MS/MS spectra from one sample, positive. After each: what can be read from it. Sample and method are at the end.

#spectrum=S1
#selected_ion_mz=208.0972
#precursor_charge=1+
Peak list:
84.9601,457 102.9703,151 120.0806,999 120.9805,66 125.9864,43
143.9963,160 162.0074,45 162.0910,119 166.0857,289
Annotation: Tentatively N-acetylphenylalanine, CC(=O)NC(Cc1ccccc1)C(=O)O (C11H13NO3, [M+H]+). Likely class: Carboxylic acids and derivatives. Confidence 0.52. RT 88.6 min.
Fragment ions: 166.0857 C9H12NO2+ (loss of C2H2O); 162.0910 C10H12NO+ (loss of CH2O2); 120.0806 C8H10N+ (loss of C3H4O3)
Ranked candidates for C11H13NO3 [M+H]+: N-acetylphenylalanine, CC(=O)NC(Cc1ccccc1)C(=O)O: 52%; something else: 48%

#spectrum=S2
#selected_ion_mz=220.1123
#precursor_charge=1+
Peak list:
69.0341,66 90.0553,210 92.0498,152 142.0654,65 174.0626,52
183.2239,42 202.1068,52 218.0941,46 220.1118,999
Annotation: Ion C16H14N+, likely [M+H]+ of C16H13N; structure open. RT 88.6 min.

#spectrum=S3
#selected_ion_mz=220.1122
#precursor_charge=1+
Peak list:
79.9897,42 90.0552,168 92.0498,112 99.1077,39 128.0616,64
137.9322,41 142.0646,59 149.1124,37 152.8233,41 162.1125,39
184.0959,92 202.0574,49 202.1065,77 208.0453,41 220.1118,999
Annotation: Ion C16H14N+, likely [M+H]+ of C16H13N; structure open. RT 88.6 min.

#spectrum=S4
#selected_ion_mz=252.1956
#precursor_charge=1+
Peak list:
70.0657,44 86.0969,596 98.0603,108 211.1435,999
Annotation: Ion formula C15H26NO2+; adduct and structure open. Some main peaks are unassigned, so the spectrum may be mixed. RT 88.7 min.

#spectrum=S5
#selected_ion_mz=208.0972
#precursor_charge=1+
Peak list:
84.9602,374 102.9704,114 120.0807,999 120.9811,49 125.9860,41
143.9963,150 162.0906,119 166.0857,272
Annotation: Tentatively N-acetylphenylalanine, CC(=O)NC(Cc1ccccc1)C(=O)O (C11H13NO3, [M+H]+). Likely class: Carboxylic acids and derivatives. Confidence 0.52. RT 88.7 min.
Fragment ions: 166.0857 C9H12NO2+ (loss of C2H2O); 162.0906 C10H12NO+ (loss of CH2O2); 120.0807 C8H10N+ (loss of C3H4O3)
Ranked candidates for C11H13NO3 [M+H]+: N-acetylphenylalanine, CC(=O)NC(Cc1ccccc1)C(=O)O: 52%; something else: 48%

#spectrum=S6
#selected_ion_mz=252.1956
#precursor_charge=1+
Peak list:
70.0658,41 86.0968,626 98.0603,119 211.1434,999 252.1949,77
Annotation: Ion formula C15H26NO2+; adduct and structure open. Some main peaks are unassigned, so the spectrum may be mixed. RT 88.7 min.

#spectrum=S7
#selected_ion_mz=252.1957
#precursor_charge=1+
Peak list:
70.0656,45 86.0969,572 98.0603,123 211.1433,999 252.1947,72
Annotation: Best ion formula, uncertain: C15H26NO2+. This scan alone may not settle the call. Some main peaks are unassigned, so the spectrum may be mixed. RT 88.6 min.

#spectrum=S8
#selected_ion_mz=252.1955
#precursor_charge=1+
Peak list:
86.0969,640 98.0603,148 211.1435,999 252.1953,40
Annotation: Best ion formula, uncertain: C15H26NO2+. This scan alone may not settle the call. Some main peaks are unassigned, so the spectrum may be mixed. RT 88.7 min.

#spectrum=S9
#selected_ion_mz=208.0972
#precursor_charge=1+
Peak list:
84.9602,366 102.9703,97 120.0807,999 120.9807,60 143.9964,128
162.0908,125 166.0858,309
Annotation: Tentatively N-acetylphenylalanine, CC(=O)NC(Cc1ccccc1)C(=O)O (C11H13NO3, [M+H]+). Likely class: Carboxylic acids and derivatives. Confidence 0.52. RT 88.7 min.
Fragment ions: 166.0858 C9H12NO2+ (loss of C2H2O); 162.0908 C10H12NO+ (loss of CH2O2); 120.0807 C8H10N+ (loss of C3H4O3)
Ranked candidates for C11H13NO3 [M+H]+: N-acetylphenylalanine, CC(=O)NC(Cc1ccccc1)C(=O)O: 52%; something else: 48%

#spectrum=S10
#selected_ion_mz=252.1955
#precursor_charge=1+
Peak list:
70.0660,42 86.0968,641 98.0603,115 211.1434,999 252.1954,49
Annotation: Best ion formula, uncertain: C15H26NO2+. This scan alone may not settle the call. Some main peaks are unassigned, so the spectrum may be mixed. RT 88.7 min.

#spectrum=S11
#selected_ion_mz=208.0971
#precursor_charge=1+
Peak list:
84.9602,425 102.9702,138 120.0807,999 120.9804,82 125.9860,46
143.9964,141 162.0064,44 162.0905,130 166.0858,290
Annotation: Tentatively N-acetylphenylalanine, CC(=O)NC(Cc1ccccc1)C(=O)O (C11H13NO3, [M+H]+). Likely class: Carboxylic acids and derivatives. Confidence 0.52. RT 88.7 min.
Fragment ions: 166.0858 C9H12NO2+ (loss of C2H2O); 162.0905 C10H12NO+ (loss of CH2O2); 120.0807 C8H10N+ (loss of C3H4O3)
Ranked candidates for C11H13NO3 [M+H]+: N-acetylphenylalanine, CC(=O)NC(Cc1ccccc1)C(=O)O: 52%; something else: 48%

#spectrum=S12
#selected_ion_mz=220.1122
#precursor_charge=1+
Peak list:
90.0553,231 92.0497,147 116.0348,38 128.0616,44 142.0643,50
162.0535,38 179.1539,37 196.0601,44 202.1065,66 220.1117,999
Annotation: Ion formula C16H14N+; adduct and structure open. This scan alone may not settle the call. RT 88.8 min.

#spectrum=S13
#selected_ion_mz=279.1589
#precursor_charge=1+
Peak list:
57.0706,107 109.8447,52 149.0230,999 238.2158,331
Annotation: Ion C16H23O4+, likely [M+H]+ of C16H22O4; structure open. Likely class: Benzene and substituted derivatives. Confidence 0.89. RT 88.7 min.
Fragment ions: 149.0230 C8H5O3+; 57.0706 C4H9+
Ranked candidates for C16H22O4 [M+H]+: Dibutyl phthalate, CCCCOC(=O)c1ccccc1C(=O)OCCCC: 30%; Diisobutyl phthalate, CC(C)COC(=O)c1ccccc1C(=O)OCC(C)C: 18%; something else: 52%

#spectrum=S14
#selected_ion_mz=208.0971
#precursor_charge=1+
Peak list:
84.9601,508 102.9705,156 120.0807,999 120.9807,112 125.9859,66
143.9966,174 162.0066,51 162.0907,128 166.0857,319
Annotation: Tentatively N-acetylphenylalanine, CC(=O)NC(Cc1ccccc1)C(=O)O (C11H13NO3, [M+H]+). Confidence 0.52. RT 88.7 min.
Fragment ions: 166.0857 C9H12NO2+ (loss of C2H2O); 162.0907 C10H12NO+ (loss of CH2O2); 120.0807 C8H10N+ (loss of C3H4O3)
Ranked candidates for C11H13NO3 [M+H]+: N-acetylphenylalanine, CC(=O)NC(Cc1ccccc1)C(=O)O: 52%; something else: 48%

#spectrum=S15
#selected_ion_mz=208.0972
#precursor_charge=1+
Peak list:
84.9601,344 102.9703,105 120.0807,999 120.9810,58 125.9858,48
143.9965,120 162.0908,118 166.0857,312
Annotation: Tentatively N-acetylphenylalanine, CC(=O)NC(Cc1ccccc1)C(=O)O (C11H13NO3, [M+H]+). Confidence 0.52. RT 88.8 min.
Fragment ions: 166.0857 C9H12NO2+ (loss of C2H2O); 162.0908 C10H12NO+ (loss of CH2O2); 120.0807 C8H10N+ (loss of C3H4O3)
Ranked candidates for C11H13NO3 [M+H]+: N-acetylphenylalanine, CC(=O)NC(Cc1ccccc1)C(=O)O: 52%; something else: 48%

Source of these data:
Sample origin: Streptomyces coelicolor
Mass spectrometer: Diones UltiMate 3000
Preparation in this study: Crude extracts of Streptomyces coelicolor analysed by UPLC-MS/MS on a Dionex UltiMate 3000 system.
Dataset: Streptomyces data August 2019
Keywords: Streptomyces
Accession: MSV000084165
